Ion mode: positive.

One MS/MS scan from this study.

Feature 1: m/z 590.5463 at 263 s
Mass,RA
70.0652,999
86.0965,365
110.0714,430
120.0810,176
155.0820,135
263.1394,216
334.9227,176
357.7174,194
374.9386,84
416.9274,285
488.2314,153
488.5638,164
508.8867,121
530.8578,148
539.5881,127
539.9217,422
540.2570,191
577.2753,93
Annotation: Fragments with one fitting formula: 155.0820 C7H11N2O2+, 120.0810 C8H10N+, 110.0714 C5H8N3+, 86.0965 C5H12N+, 70.0652 C4H8N+. Commonly read as 120.0810 (phenylalanine immonium), 110.0714 (histidine immonium), 86.0965 (leucine or isoleucine immonium), though other structures fit.
